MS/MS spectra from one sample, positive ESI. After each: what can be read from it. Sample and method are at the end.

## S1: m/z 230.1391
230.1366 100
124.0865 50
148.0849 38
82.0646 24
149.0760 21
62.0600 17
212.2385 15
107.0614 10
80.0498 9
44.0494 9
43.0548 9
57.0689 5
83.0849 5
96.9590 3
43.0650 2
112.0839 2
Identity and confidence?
Small ions: 83.0849 C6H11+, 82.0646 C5H8N+, 80.0498 C5H6N+, 62.0600 C2H8NO+, 57.0689 C4H9+, 44.0494 C2H6N+, 43.0548 C3H7+. Formula: undetermined. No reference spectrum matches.

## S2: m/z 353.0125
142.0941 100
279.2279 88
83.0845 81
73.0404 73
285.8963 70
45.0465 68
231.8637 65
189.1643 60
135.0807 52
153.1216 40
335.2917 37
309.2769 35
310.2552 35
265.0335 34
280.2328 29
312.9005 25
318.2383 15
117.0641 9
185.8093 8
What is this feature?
Small ions: 135.0807 C9H11O+, 83.0845 C6H11+, 73.0404 C2H5N2O+. Formula: undetermined. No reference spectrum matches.

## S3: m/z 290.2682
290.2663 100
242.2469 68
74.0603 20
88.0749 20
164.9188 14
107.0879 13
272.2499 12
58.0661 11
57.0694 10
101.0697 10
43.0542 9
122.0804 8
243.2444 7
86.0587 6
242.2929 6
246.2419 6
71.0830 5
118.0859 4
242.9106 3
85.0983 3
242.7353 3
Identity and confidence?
[M+H]+ of C16H35NO3; a weak lead is N,N-bis(2-hydroxyethyl)dodecan-1-amine oxide, CCCCCCCCCCCC[N+]([O-])(CCO)CCO or something close to it.
Possible structures for C16H35NO3 [M+H]+ (probability): N,N-bis(2-hydroxyethyl)dodecan-1-amine oxide, CCCCCCCCCCCC[N+]([O-])(CCO)CCO, p=0.51; not listed, p=0.49
Annotated peaks: 290.2663 C16H36NO3+ precursor; 246.2419 C14H32NO2+ loss of C2H4O; 242.2469 C15H32NO+ loss of CH4O2; 122.0804 C4H12NO3+; 118.0859 C5H12NO2+; 88.0749 C4H10NO+; 74.0603 C3H8NO+; 58.0661 C3H8N+; 57.0694 C4H9+; 43.0542 C3H7+

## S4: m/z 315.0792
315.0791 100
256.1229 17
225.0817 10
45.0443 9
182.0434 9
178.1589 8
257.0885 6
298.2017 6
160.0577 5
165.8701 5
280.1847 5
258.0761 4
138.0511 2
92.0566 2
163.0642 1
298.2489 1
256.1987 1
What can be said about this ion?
Ion formula probably C10H16N2NaO8+.

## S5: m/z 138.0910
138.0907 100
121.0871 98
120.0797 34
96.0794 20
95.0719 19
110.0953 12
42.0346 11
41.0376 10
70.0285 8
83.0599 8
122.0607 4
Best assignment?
C8H12NO+; most likely C8H11NO as [M+H]+. No structure assigned.

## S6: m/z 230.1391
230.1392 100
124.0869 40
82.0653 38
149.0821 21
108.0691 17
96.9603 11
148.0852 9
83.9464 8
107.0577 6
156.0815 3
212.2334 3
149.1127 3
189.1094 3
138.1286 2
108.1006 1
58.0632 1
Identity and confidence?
Ion formula probably C12H16N5+. This spectrum alone may not be enough to confirm it.
Annotated peaks: 230.1392 C12H16N5+ precursor; 149.0821 C7H9N4+ loss of C5H7N; 124.0869 C6H10N3+; 108.0691 C6H8N2+•; 82.0653 C5H8N+

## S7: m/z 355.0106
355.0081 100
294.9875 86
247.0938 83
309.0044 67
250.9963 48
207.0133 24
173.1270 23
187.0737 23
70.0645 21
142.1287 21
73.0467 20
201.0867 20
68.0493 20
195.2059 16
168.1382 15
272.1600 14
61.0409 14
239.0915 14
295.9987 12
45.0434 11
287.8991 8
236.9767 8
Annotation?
Ion formula probably C15H10ClF2N2O2S+.

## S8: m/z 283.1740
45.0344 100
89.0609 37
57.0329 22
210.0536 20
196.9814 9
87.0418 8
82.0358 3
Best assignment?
Tentatively Hexaethylene glycol, OCCOCCOCCOCCOCCOCCO (C12H26O7, [M+H]+).
Possible structures for C12H26O7 [M+H]+ (probability): Hexaethylene glycol, OCCOCCOCCOCCOCCOCCO, p=0.53; not listed, p=0.47
Annotated peaks: 57.0329 C3H5O+; 45.0344 C2H5O+

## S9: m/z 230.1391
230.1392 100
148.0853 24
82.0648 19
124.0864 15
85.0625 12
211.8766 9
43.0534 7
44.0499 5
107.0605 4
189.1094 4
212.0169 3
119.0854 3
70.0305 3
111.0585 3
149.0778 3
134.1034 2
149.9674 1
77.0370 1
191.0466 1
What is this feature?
Ion formula probably C12H16N5+. This spectrum alone may not be enough to confirm it.
Annotated peaks: 230.1392 C12H16N5+ precursor; 124.0864 C6H10N3+; 119.0854 C9H11+; 107.0605 C6H7N2+; 82.0648 C5H8N+; 44.0499 C2H6N+; 43.0534 C3H7+

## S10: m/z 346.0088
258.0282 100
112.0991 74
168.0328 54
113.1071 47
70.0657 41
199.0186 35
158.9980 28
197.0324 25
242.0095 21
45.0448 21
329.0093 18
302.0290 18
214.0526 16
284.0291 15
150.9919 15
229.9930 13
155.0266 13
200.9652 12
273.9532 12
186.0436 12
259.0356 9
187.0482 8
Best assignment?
Small ions: 113.1071 C6H13N2+, 70.0657 C4H8N+. Often a marker: 70.0657 (proline immonium); isomers are possible. Formula: undetermined. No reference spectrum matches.

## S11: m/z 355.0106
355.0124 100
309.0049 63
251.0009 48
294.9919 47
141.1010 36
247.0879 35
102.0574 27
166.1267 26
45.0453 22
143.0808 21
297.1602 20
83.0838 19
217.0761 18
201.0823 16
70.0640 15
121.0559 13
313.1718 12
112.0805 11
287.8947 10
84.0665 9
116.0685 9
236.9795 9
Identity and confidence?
Losses from the precursor: CH2O2 to 309.0049. Small ions: 143.0808 C6H11N2O2+, 70.0640 C4H8N+. Often a marker: 70.0640 (proline immonium); isomers are possible. Formula: undetermined. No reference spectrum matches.

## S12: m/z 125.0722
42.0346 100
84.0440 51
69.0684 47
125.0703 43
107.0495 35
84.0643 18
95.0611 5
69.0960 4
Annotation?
Small ions: 95.0611 C5H7N2+, 84.0440 C4H6NO+, 42.0346 C2H4N+. Often a marker: 84.0440 (glutamate or glutamine fragment); isomers are possible. Formula: undetermined. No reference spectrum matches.

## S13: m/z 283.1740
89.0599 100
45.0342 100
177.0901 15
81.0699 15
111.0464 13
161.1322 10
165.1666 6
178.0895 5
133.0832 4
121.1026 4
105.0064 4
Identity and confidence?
Ranked ion formulas (unconfirmed): C12H27O7+ 0.58. If right, neutral C12H26O7, [M+H]+. If C12H27O7+: fragments: 89.0599 C4H9O2+, 81.0699 C6H9+, 45.0342 C2H5O+. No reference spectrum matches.

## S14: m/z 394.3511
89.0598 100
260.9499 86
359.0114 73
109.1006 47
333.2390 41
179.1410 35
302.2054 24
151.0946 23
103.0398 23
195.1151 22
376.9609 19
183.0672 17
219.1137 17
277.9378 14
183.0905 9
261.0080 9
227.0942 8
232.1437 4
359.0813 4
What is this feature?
Small ions: 109.1006 C8H13+, 89.0598 C4H9O2+. Often a marker: 89.0598 (polyethylene glycol unit); isomers are possible. Formula: undetermined. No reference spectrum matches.

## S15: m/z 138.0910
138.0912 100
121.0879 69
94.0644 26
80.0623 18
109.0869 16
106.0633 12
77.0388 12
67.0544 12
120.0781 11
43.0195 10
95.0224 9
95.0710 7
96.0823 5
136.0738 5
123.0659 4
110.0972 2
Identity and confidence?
Composition C8H12NO+; not identified further. A better scan would help confirm this.
Possible structures (probability): 2,4,6-Trimethylpyridine 1-oxide, Cc1cc(C)[n+]([O-])c(C)c1 as [M+H]+, p=0.08; 1-hydroxy-3,4,5-trimethylpyridin-1-ium, Cc1c[n+](O)cc(C)c1C as [M]+, p=0.07; 1-hydroxy-2,3,6-trimethylpyridin-1-ium, Cc1ccc(C)[n+](O)c1C as [M]+, p=0.05; not listed, p=0.80
Annotated peaks: 138.0912 C8H12NO+ precursor; 121.0879 C8H11N+•; 94.0644 C6H8N+ loss of C2H4O; 77.0388 C6H5+ loss of C2H7NO; 67.0544 C5H7+ loss of C3H5NO

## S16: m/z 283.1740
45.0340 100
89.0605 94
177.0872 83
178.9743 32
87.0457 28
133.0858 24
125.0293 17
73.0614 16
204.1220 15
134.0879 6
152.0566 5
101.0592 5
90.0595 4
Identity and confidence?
Small ions: 89.0605 C4H9O2+, 45.0340 C2H5O+. Often a marker: 89.0605 (polyethylene glycol unit); isomers are possible. Formula: undetermined. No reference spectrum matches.

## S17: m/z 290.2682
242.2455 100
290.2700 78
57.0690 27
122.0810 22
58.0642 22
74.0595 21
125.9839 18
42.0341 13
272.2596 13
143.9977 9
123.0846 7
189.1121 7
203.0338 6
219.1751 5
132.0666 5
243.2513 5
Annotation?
Ion formula probably C16H36NO3+. This spectrum alone may not be enough to confirm it.
Possible structures for C16H35NO3 [M+H]+ (probability): 2-[decyl-[2-(2-hydroxyethoxy)ethyl]amino]ethanol, CCCCCCCCCCN(CCO)CCOCCO, p=0.46; not listed, p=0.54
Annotated peaks: 290.2700 C16H36NO3+ precursor; 272.2596 C16H34NO2+ loss of H2O; 122.0810 C4H12NO3+; 74.0595 C3H8NO+; 58.0642 C3H8N+; 57.0690 C4H9+; 42.0341 C2H4N+

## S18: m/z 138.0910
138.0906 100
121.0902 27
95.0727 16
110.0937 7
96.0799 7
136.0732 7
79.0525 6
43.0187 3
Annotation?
Ion formula probably C8H12NO+. This spectrum alone may not be enough to confirm it.

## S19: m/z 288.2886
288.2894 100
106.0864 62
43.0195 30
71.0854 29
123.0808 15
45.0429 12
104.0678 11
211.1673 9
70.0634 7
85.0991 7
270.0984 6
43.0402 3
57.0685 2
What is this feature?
Composition C17H38NO2+; not identified further.
Possible structures for C17H34O2 [M+NH4]+ (probability): Methyl hexadecanoate, CCCCCCCCCCCCCCCC(=O)OC, p=0.30; FA 17:0, CCCCCCCCCCCCCCCCC(=O)O, p=0.16; Nonyl octanoate, CCCCCCCCCOC(=O)CCCCCCC, p=0.03; not listed, p=0.51
Annotated peaks: 288.2894 C17H38NO2+ precursor; 106.0864 C4H12NO2+; 71.0854 C5H11+

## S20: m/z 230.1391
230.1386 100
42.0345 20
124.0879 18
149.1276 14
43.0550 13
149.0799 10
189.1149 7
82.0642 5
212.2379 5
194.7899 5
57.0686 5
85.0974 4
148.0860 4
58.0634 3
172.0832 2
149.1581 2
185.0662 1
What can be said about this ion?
Composition C12H16N5+; not identified further. A better scan would help confirm this.

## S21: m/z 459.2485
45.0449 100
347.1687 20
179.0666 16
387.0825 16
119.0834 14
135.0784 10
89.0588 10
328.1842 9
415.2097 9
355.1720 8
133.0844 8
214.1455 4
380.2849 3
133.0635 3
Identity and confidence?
Ion formula probably C26H31N6O2+. This spectrum alone may not be enough to confirm it.
Annotated peaks: 415.2097 C25H27N4O2+ loss of CH4N2; 179.0666 C6H7N6O+; 135.0784 C7H9N3+•

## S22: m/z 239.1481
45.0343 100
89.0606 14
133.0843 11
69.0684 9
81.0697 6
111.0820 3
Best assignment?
Tentatively pentaethylene glycol, OCCOCCOCCOCCOCCO (C10H22O6, [M+H]+). Likely class: Organooxygen compounds.
Possible structures for C10H22O6 [M+H]+ (probability): pentaethylene glycol, OCCOCCOCCOCCOCCO, p=0.64; not listed, p=0.36
Annotated peaks: 89.0606 C4H9O2+; 81.0697 C6H9+; 45.0343 C2H5O+

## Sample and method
Source: Homo sapiens
MS platform: 6545 Q-TOF LC/MS
Study: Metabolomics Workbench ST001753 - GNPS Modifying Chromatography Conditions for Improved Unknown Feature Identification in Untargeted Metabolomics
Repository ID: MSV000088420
